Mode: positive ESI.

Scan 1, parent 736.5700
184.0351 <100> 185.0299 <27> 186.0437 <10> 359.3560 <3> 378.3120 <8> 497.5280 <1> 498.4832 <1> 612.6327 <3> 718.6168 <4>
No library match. Ranked ion formulas (unconfirmed): C41H79NNaO8+ 0.17. Eluted at 3320 s.

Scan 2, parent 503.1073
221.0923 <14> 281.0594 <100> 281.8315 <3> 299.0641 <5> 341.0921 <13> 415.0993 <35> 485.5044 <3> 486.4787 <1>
Reads as siloxane background ion. This scan alone may not settle the call. Estimated probability 0.93. Eluted at 3290 s.

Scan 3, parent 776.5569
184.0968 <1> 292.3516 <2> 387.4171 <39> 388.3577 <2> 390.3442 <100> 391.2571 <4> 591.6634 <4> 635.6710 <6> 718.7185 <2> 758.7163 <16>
Composition C45H79NO7P+; not identified further. This scan alone may not settle the call. Eluted at 3370 s.

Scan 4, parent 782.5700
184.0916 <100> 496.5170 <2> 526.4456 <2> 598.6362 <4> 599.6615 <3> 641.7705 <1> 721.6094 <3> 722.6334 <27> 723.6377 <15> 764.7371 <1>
Best ion formula, uncertain: C44H81NO8P+. This scan alone may not settle the call. Some main peaks are unassigned, so the spectrum may be mixed. Eluted at 3249 s.

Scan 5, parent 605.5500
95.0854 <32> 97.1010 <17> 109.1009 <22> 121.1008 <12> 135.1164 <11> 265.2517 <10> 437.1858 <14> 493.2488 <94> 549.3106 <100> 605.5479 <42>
Best ion formula, uncertain: C39H73O4+. Some main peaks are unassigned, so the spectrum may be mixed. Eluted at 3171 s.

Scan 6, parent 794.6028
184.0164 <100>[C7H7NO3P+] 184.9209 <6> 186.0221 <1> 283.3223 <1> 311.2924 <2> 312.2875 <1> 611.5581 <8> 652.6963 <2> 653.6158 <12> 735.5698 <45>[C44H80O6P+ (C2H5NO lost)]
C46H85NO7P+; most likely C46H84NO7P as [M+H]+. No structure assigned. This scan alone may not settle the call. Estimated probability 0.72. Eluted at 3335 s.

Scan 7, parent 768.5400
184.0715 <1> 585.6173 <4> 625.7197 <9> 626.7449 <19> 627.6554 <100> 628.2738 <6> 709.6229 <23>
Best ion formula, uncertain: C43H77NO8P+. The selected precursor is its M+2 isotope peak. Eluted at 3246 s.

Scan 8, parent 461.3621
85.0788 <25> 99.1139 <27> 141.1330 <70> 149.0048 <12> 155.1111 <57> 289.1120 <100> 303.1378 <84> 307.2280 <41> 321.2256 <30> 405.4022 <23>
Composition C29H49O4+; not identified further. This scan alone may not settle the call. Some main peaks are unassigned, so the spectrum may be mixed. Eluted at 3272 s.

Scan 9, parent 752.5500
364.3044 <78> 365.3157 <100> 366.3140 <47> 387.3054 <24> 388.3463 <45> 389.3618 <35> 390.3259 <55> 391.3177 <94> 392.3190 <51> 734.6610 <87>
Best ion formula, uncertain: C43H77NO7P+. The selected precursor is its M+2 isotope peak. Estimated probability 0.78. Eluted at 3355 s.

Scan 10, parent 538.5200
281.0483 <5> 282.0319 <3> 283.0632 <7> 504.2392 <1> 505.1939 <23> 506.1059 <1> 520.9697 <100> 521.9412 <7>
Best ion formula, uncertain: C34H68NO3+. This scan alone may not settle the call. Some main peaks are unassigned, so the spectrum may be mixed. Eluted at 3349 s.

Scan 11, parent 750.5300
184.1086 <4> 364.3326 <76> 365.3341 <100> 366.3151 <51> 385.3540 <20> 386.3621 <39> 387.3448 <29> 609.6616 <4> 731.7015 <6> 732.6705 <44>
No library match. Ranked ion formulas (unconfirmed): C39H77NO10P+ 0.13. Eluted at 3294 s.

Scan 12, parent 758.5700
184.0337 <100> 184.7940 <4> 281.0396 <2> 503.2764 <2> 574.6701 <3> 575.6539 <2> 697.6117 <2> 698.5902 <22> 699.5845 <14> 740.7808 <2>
Best ion formula, uncertain: C42H81NO8P+. This scan alone may not settle the call. Eluted at 3338 s.

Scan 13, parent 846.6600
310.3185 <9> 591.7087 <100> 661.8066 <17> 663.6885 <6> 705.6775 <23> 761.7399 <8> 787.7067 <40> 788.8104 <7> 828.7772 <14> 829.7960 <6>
Best ion formula, uncertain: C54H88NO6+. This scan alone may not settle the call. Some main peaks are unassigned, so the spectrum may be mixed. Eluted at 3382 s.

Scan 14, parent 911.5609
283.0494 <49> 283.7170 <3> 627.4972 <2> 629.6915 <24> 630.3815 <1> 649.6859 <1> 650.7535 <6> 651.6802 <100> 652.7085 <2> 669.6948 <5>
Composition C49H84O13P+; not identified further. This scan alone may not settle the call. Some main peaks are unassigned, so the spectrum may be mixed. Eluted at 3095 s.

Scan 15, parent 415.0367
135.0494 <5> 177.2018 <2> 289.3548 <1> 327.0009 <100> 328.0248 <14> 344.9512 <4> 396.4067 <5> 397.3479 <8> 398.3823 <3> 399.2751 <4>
Reads as inorganic or metal-containing ion. This scan alone may not settle the call. Estimated probability 0.74. Eluted at 3291 s.

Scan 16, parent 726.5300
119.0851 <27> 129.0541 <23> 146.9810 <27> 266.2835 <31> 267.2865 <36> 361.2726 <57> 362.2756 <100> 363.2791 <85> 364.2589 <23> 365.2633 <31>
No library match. No formula scored well. Low-mass fragments fit 119.0851 C9H11+. Eluted at 3326 s.

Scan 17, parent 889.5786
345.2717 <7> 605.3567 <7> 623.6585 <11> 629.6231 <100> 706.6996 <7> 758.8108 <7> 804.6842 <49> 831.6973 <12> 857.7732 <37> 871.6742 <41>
Best ion formula, uncertain: C47H86O13P+. This scan alone may not settle the call. Some main peaks are unassigned, so the spectrum may be mixed. Eluted at 3098 s.

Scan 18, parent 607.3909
95.0854 <5>[C7H11+] 97.1010 <3> 109.1009 <4> 111.1164 <2> 121.1009 <2> 135.1163 <2> 383.1393 <13>[C22H24O4P+] 439.2019 <76>[C26H32O4P+ (C12H24 lost)] 495.2639 <100>[C30H40O4P+ (C8H16 lost)] 551.3269 <20>[C34H48O4P+ (C4H8 lost)]
C38H56O4P+; most likely C38H55O4P as [M+H]+. No structure assigned. Estimated probability 0.87. Eluted at 3237 s.
Possible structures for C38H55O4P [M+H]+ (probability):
- CC(C)(C)c1ccc(OP(=O)(Oc2ccc(C(C)(C)C)cc2C(C)(C)C)Oc2ccc(C(C)(C)C)cc2C(C)(C)C)cc1 (in silico): 0.16
- (2-tert-butylphenyl) bis(2,4-ditert-butylphenyl) phosphate, CC(C)(C)c1ccc(OP(=O)(Oc2ccccc2C(C)(C)C)Oc2ccc(C(C)(C)C)cc2C(C)(C)C)c(C(C)(C)C)c1: 0.04
- other: 0.80

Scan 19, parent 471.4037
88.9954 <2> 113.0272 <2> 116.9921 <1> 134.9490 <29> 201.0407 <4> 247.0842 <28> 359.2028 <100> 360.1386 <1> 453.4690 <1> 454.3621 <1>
Best ion formula, uncertain: C28H55O5+. This scan alone may not settle the call. Some main peaks are unassigned, so the spectrum may be mixed. Eluted at 3164 s.

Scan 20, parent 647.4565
479.2697 <15>[C30H40O3P+ (C12H24 lost)] 535.3317 <100>[C34H48O3P+ (C8H16 lost)] 591.3945 <21>[C38H56O3P+ (C4H8 lost)] 647.4630 <1>[C42H64O3P+ (precursor)]
[M+H]+ of C42H63O3P; probably Irgafos 168, CC(C)(C)c1ccc(OP(Oc2ccc(C(C)(C)C)cc2C(C)(C)C)Oc2ccc(C(C)(C)C)cc2C(C)(C)C)c(C(C)(C)C)c1 or a near isomer. Class: Benzene and substituted derivatives. Estimated probability 0.72. Eluted at 3372 s.
Possible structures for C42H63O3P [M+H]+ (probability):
- Irgafos 168, CC(C)(C)c1ccc(OP(Oc2ccc(C(C)(C)C)cc2C(C)(C)C)Oc2ccc(C(C)(C)C)cc2C(C)(C)C)c(C(C)(C)C)c1: 0.41
- other: 0.59

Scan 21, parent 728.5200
146.9814 <100>[C2H5NaO4P+] 184.0729 <31> 413.2059 <2> 441.2363 <3> 523.4708 <46> 544.4955 <3> 545.4525 <83> 668.4871 <4> 669.4441 <74>[C35H67NaO8P+ (C3H9N lost)] 728.5185 <51>[C38H76NNaO8P+ (precursor)]
C38H76NNaO8P+; most likely C38H76NO8P as [M+Na]+. No structure assigned. Class: Glycerophospholipids. Estimated probability 0.89. Eluted at 3107 s.

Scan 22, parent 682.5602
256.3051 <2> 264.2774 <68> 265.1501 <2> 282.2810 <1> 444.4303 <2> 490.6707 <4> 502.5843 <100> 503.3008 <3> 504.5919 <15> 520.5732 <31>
Composition C40H76NO7+; not identified further. This scan alone may not settle the call. Some main peaks are unassigned, so the spectrum may be mixed. Eluted at 3139 s.

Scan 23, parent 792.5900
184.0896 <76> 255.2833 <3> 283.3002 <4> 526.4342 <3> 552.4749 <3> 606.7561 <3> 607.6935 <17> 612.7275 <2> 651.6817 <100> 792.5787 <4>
Best ion formula, uncertain: C46H83NO7P+. Some main peaks are unassigned, so the spectrum may be mixed. Eluted at 3316 s.

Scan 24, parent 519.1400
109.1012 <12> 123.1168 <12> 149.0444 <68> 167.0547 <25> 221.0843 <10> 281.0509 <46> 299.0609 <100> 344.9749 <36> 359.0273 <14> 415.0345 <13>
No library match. No formula scored well. Low-mass fragments fit 123.1168 C9H15+, 109.1012 C8H13+. Eluted at 3295 s.

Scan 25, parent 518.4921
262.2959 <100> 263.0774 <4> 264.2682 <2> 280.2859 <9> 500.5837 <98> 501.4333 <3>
Composition C34H64NO2+; not identified further. This scan alone may not settle the call. Some main peaks are unassigned, so the spectrum may be mixed. Eluted at 3195 s.

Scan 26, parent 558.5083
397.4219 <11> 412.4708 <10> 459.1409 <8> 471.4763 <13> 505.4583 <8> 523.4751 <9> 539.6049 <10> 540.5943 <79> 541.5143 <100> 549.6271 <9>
Best ion formula, uncertain: C33H68NO5+. This scan alone may not settle the call. Eluted at 3175 s.

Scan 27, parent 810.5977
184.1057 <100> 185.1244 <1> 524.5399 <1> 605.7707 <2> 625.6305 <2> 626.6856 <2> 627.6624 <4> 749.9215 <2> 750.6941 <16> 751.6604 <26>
Best ion formula, uncertain: C46H85NO8P+. Some main peaks are unassigned, so the spectrum may be mixed. Eluted at 3376 s.

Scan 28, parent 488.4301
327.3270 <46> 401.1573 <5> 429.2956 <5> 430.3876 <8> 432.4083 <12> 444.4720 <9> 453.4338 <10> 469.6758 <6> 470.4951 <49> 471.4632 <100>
Best ion formula, uncertain: C28H58NO5+. Eluted at 3167 s.

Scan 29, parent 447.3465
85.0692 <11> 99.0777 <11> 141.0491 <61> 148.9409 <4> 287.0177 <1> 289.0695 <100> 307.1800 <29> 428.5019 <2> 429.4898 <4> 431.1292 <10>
Best ion formula, uncertain: C28H47O4+. This scan alone may not settle the call. Some main peaks are unassigned, so the spectrum may be mixed. Eluted at 3260 s.

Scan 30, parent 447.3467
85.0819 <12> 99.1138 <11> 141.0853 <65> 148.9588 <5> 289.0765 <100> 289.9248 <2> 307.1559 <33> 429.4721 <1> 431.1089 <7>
Best ion formula, uncertain: C28H47O4+. This scan alone may not settle the call. Some main peaks are unassigned, so the spectrum may be mixed. Eluted at 3197 s.

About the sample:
Organism or sample type: Homo sapiens
MS platform: LTQ Orbitrap Velos
Run details: material: primary lung fibroblasts; treatment: icMERS-CoV infection; method: lipidomics LC-MS/MS, HSST3 column, positive mode; time: 0 h
Title: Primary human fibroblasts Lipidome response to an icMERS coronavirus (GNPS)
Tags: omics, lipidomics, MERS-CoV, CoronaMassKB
